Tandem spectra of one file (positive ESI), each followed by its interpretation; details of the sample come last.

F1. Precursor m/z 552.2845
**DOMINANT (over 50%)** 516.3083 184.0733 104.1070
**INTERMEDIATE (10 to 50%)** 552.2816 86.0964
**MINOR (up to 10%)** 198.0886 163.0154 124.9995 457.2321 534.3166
Neutral losses: HCl to 516.3083. Fragments with one fitting formula: 104.1070 C5H14NO+, 86.0964 C5H12N+. Commonly read as 104.1070 (choline), though other structures fit. No formula scored well. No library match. Observed at 13.6 min.

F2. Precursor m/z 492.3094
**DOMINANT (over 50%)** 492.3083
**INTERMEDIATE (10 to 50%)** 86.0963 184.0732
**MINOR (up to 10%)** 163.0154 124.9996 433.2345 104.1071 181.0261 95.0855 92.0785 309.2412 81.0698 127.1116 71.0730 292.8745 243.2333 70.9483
C24H47NO7P+; most likely C24H46NO7P as [M+H]+. No structure assigned. Likely class: Glycerophospholipids. This scan alone may not settle the call. Observed at 13.5 min.
Peaks: 492.3083 precursor | 433.2345 C21H38O7P+ (C3H9N lost) | 309.2412 C19H33O3+ | 184.0732 C5H15NO4P+ | 181.0261 C5H10O5P+ | 163.0154 C5H8O4P+ | 127.1116 C8H15O+ | 124.9996 C2H6O4P+ | 104.1071 C5H14NO+ | 95.0855 C7H11+ | 86.0963 C5H12N+ | 81.0698 C6H9+

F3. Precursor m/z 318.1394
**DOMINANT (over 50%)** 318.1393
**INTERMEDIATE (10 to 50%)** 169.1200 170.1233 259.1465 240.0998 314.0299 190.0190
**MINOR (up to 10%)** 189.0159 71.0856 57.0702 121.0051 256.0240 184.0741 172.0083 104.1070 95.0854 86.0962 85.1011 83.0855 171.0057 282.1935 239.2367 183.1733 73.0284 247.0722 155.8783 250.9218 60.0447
Fragments with one fitting formula: 104.1070 C5H14NO+, 95.0854 C7H11+, 86.0962 C5H12N+, 85.1011 C6H13+, 83.0855 C6H11+, 73.0284 C3H5O2+, 71.0856 C5H11+, 60.0447 C2H6NO+, 57.0702 C4H9+. Commonly read as 104.1070 (choline), though other structures fit. No formula scored well. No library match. Observed at 13.5 min.

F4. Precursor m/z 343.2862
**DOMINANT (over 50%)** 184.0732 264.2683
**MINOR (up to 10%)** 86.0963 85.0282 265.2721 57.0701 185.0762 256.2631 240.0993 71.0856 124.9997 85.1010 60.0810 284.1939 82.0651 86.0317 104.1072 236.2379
Fragments with one fitting formula: 86.0963 C5H12N+, 85.0282 C4H5O2+. No formula scored well. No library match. Observed at 13.4 min.

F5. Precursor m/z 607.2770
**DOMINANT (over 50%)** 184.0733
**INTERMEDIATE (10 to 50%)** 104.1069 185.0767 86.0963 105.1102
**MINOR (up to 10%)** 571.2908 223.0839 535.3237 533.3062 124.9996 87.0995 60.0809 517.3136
Fragments with one fitting formula: 104.1069 C5H14NO+, 86.0963 C5H12N+. Commonly read as 104.1069 (choline), though other structures fit. No formula scored well. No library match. Observed at 13.5 min.

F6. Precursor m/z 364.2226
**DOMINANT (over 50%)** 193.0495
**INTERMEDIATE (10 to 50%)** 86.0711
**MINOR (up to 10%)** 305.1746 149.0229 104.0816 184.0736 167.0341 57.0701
Formula candidates: C19H30N3O4+, score 0.86. If right, neutral C19H29N3O4, [M+H]+. Assuming C19H30N3O4+: fragments: 305.1746 C18H25O4+, 193.0495 C10H9O4+, 149.0229 C8H5O3+, 104.0816 C3H10N3O+, 86.0711 C3H8N3+. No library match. Observed at 13.4 min.

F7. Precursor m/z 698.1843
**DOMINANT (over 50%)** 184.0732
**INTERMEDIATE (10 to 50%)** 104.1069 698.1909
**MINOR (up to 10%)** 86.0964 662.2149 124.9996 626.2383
Fragments with one fitting formula: 104.1069 C5H14NO+, 86.0964 C5H12N+. Commonly read as 104.1069 (choline), though other structures fit. Formula candidates: C32H37KNO14+, score 0.15; C31H37ClNO15+, score 0.10. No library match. Observed at 13.5 min.

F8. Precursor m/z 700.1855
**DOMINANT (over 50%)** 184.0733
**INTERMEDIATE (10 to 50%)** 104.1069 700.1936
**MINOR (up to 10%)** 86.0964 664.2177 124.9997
Fragments with one fitting formula: 104.1069 C5H14NO+, 86.0964 C5H12N+. Commonly read as 104.1069 (choline), though other structures fit. No formula scored well. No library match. Observed at 13.5 min.

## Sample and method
Organism or sample type: Homo sapiens
Method: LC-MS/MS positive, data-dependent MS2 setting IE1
Material: serum (reference material SRM 971)
Data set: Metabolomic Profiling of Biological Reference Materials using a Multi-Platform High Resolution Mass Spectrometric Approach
